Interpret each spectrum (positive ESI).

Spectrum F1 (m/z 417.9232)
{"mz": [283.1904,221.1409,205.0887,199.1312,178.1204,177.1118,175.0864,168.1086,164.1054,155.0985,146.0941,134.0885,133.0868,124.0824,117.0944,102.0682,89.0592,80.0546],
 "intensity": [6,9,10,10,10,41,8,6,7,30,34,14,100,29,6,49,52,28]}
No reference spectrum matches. No confident formula. Small ions: 89.0592 C4H9O2+. Retention 3.5 min.

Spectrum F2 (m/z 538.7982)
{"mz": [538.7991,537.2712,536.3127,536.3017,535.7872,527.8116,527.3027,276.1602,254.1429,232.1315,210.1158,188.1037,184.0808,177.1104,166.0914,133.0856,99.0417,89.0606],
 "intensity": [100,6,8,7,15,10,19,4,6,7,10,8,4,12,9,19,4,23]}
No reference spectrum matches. No confident formula. Small ions: 133.0856 C6H13O3+. Retention 3.3 min.

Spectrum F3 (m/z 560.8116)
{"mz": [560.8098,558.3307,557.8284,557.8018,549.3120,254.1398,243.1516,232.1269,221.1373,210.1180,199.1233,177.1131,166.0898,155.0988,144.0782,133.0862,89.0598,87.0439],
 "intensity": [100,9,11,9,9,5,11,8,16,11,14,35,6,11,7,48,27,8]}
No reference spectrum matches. No confident formula. Small ions: 133.0862 C6H13O3+, 89.0598 C4H9O2+, 87.0439 C4H7O2+. Retention 3.4 min.

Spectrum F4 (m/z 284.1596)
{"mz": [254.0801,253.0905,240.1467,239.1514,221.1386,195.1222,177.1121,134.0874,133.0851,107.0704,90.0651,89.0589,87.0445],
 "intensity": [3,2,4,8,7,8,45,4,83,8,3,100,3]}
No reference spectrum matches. Ranked ion formulas (unconfirmed): C13H22N3O4+, score 0.09. Small ions: 107.0704 C4H11O3+, 89.0589 C4H9O2+. Retention 1.8 min.

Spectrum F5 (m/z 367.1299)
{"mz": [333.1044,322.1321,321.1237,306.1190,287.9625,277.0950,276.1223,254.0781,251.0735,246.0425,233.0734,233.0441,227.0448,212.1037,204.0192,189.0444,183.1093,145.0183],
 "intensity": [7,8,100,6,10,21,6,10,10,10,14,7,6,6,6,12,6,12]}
Best ion formula, uncertain: C20H19N2O5+. A better scan would help confirm this. Retention 1.5 min.
Peaks:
  227.0448 = C12H7N2O3+ (loss of C8H12O2)
  233.0441 = C12H9O5+ (loss of C8H10N2)
  277.0950 = C14H15NO5+•
  321.1237 = C19H17N2O3+ (loss of CH2O2)

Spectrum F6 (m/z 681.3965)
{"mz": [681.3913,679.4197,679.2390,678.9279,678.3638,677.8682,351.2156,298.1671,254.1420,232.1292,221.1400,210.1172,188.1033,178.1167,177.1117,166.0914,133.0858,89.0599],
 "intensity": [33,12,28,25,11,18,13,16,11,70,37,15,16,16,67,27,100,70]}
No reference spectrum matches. No confident formula. Small ions: 133.0858 C6H13O3+, 89.0599 C4H9O2+. Retention 3.6 min.

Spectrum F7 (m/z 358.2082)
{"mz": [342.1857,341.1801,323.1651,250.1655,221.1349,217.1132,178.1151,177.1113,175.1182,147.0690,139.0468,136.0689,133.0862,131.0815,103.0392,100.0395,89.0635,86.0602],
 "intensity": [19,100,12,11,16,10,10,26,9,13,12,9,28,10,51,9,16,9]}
Best ion formula, uncertain: C15H28N5O5+. Retention 2.1 min.
Peaks:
  86.0602 = C4H8NO+
  100.0395 = C4H6NO2+
  103.0392 = C4H7O3+
  131.0815 = C5H11N2O2+
  133.0862 = C6H13O3+
  175.1182 = C6H15N4O2+ (loss of C9H13NO3)
  177.1113 = C8H17O4+ (loss of C7H11N5O)
  341.1801 = C15H25N4O5+ (loss of NH3)

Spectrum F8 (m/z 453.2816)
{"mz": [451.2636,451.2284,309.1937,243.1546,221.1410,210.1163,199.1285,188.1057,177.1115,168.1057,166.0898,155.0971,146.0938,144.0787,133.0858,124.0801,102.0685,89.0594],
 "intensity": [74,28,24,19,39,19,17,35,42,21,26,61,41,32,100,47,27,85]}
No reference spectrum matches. No confident formula. Small ions: 133.0858 C6H13O3+, 89.0594 C4H9O2+. Retention 3.6 min.
